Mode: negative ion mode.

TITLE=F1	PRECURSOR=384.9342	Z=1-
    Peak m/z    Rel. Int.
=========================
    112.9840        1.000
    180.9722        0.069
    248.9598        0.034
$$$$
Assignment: Likely salt cluster ion: C6O6F9Na2-. Retention time: 7.8 min. CE 30.

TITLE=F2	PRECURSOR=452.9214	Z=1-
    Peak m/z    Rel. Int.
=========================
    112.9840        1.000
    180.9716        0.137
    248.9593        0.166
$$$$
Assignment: Reads as inorganic or metal-containing ion. Retention time: 7.8 min. CE 30.

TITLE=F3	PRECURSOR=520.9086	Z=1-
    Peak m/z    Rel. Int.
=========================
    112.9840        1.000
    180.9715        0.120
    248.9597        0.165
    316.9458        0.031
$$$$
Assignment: Reads as inorganic or metal-containing ion. Retention time: 7.9 min. CE 30.

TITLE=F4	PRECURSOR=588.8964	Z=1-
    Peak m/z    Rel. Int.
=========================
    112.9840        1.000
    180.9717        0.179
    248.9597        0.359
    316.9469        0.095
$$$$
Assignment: Reads as inorganic or metal-containing ion. Retention time: 7.9 min. CE 30.

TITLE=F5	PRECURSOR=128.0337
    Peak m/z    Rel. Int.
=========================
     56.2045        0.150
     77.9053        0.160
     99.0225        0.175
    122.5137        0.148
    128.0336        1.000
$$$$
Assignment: Tentative composition C5H6NO3-. This scan alone may not settle the call. Retention time: 7.9 min. CE 30.

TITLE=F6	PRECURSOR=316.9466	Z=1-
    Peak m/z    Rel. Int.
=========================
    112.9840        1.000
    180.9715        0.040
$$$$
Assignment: Likely salt cluster ion: C5HO6F6Na2-. Retention time: 7.9 min. CE 30.

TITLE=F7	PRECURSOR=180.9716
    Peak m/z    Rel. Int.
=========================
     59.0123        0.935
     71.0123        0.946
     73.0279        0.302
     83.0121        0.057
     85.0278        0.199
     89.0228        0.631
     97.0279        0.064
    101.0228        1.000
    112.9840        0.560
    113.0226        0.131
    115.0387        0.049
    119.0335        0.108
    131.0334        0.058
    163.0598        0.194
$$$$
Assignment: Tentative formulas, best first: C4H6O4PS-, score 0.17. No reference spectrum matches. The spectrum may be mixed. Retention time: 7.9 min. CE 30.

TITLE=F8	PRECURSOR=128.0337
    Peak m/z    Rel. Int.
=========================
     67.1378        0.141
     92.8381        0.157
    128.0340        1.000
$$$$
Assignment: Tentative composition C5H6NO3-. This scan alone may not settle the call. Retention time: 7.9 min. CE 30.

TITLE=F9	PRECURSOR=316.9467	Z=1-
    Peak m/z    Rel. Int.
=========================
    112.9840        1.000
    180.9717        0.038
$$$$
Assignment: Likely salt cluster ion: C5HO6F6Na2-. Retention time: 7.9 min. CE 30.

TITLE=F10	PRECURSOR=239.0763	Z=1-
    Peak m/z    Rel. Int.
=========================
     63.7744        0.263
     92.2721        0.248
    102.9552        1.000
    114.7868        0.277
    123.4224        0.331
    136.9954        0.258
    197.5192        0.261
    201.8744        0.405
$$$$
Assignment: Tentative composition C8H15O8-. Much of the strong signal is not assigned to this ion. Retention time: 8.0 min. CE 30.

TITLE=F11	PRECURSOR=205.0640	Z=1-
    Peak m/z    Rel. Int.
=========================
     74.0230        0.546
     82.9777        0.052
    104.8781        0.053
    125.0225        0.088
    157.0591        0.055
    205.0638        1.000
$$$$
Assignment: [M-H]- of C7H14N2O3S; probably Glycylmethionine, CSCCC(NC(=O)CN)C(=O)O or a near isomer. This scan alone may not settle the call. Retention time: 8.0 min. CE 30.
Candidates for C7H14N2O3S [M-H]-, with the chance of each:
  Glycylmethionine, CSCCC(NC(=O)CN)C(=O)O: 0.43
  Methionylglycine, CSCCC(N)C(=O)NCC(=O)O: 0.18
  2-(methylcarbamoylamino)-4-methylsulfanylbutanoic acid, CNC(=O)NC(CCSC)C(=O)O: 0.05
  not listed: 0.34
Assigned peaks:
  74.0230 C2H4NO2- (loss of C5H9NOS)
  125.0225 C6H5O3- (loss of CH8N2S)
  157.0591 C6H9N2O3- (loss of CH4S)
  205.0638 precursor

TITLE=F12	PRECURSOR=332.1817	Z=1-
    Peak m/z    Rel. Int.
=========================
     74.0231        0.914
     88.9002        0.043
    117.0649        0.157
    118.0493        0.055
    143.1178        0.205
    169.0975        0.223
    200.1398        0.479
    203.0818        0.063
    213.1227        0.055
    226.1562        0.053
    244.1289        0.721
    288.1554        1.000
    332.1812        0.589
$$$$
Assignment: C14H26N3O6-; most likely C14H27N3O6 as [M-H]-. No structure assigned. Retention time: 8.0 min. CE 30.
Assigned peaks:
  74.0231 C2H4NO2-
  117.0649 C4H9N2O2-
  118.0493 C4H8NO3-
  143.1178 C7H15N2O- (loss of C7H11NO5)
  169.0975 C8H13N2O2- (loss of C6H13NO4)
  203.0818 C11H11N2O2- (loss of C3H15NO4)
  213.1227 C10H17N2O3- (loss of C4H9NO3)
  244.1289 C10H18N3O4- (loss of C4H8O2)
  332.1812 precursor

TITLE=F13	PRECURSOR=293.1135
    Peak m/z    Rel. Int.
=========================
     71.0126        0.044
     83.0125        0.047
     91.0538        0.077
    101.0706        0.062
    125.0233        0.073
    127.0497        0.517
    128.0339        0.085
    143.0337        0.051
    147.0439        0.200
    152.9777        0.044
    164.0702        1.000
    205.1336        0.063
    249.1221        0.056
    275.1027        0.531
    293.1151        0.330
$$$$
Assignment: [M-H]- of C14H18N2O5; probably 4-amino-4-[(1-carboxy-2-phenylethyl)carbamoyl]butanoic acid, NC(CCC(=O)O)C(=O)NC(Cc1ccccc1)C(=O)O or a near isomer. Class: Carboxylic acids and derivatives. Retention time: 8.0 min. CE 30.
Candidates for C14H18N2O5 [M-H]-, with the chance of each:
  4-amino-4-[(1-carboxy-2-phenylethyl)carbamoyl]butanoic acid, NC(CCC(=O)O)C(=O)NC(Cc1ccccc1)C(=O)O: 0.71
  Glutamylphenylalanine, NC(CCC(=O)NC(Cc1ccccc1)C(=O)O)C(=O)O: 0.08
  not listed: 0.21
Assigned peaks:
  71.0126 C3H3O2-
  83.0125 C4H3O2-
  91.0538 C7H7-
  101.0706 C4H9N2O- (loss of C10H8O4)
  125.0233 C6H5O3- (loss of C8H12N2O2)
  127.0497 C5H7N2O2- (loss of C9H10O3)
  128.0339 C5H6NO3- (loss of C9H11NO2)
  143.0337 C6H7O4- (loss of C8H10N2O)
  147.0439 C9H7O2- (loss of C5H10N2O3)
  164.0702 C9H10NO2- (loss of C5H7NO3)
  205.1336 C12H17N2O- (loss of C2O4)
  249.1221 C13H17N2O3- (loss of CO2)
  275.1027 C14H15N2O4- (loss of H2O)

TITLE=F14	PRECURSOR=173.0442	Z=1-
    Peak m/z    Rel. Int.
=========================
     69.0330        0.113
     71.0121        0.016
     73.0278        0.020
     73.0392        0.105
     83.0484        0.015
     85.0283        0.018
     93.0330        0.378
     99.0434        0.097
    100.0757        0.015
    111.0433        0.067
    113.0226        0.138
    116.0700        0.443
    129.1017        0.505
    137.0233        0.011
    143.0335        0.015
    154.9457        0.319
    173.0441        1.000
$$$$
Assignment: Ion formula C7H9O5-; adduct and structure open. May be an in-source fragment. Retention time: 8.0 min. CE 30.

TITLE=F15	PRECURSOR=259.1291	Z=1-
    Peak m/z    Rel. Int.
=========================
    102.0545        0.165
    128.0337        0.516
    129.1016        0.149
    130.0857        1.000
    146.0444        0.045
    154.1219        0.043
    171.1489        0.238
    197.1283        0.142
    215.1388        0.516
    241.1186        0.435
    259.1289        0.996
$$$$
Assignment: Tentatively Leu-Glu, CC(C)CC(N)C(=O)NC(CCC(=O)O)C(=O)O or a related isomer (C11H20N2O5, [M-H]-). Retention time: 8.0 min. CE 30.
Candidates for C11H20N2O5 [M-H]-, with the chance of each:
  Leu-Glu, CC(C)CC(N)C(=O)NC(CCC(=O)O)C(=O)O: 0.10
  Isoleucylglutamate, CCC(C)C(N)C(=O)NC(CCC(=O)O)C(=O)O: 0.07
  not listed: 0.83
Assigned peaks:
  102.0545 C4H8NO2- (loss of C7H11NO3)
  128.0337 C5H6NO3- (loss of C6H13NO2)
  129.1016 C6H13N2O- (loss of C5H6O4)
  130.0857 C6H12NO2- (loss of C5H7NO3)
  146.0444 C5H8NO4- (loss of C6H11NO)
  154.1219 C9H16NO- (loss of C2H3NO4)
  171.1489 C9H19N2O- (loss of C2O4)
  197.1283 C10H17N2O2- (loss of CH2O3)
  215.1388 C10H19N2O3- (loss of CO2)
  241.1186 C11H17N2O4- (loss of H2O)
  259.1289 precursor

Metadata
Sample origin: Homo sapiens
Acquired on: Thermo Q Exactive Plus Orbitrap
Material: jejunum lumen supernatant
Time: time point 8
Method: HILIC, negative mode
This injection: factor: Time point 8
Title: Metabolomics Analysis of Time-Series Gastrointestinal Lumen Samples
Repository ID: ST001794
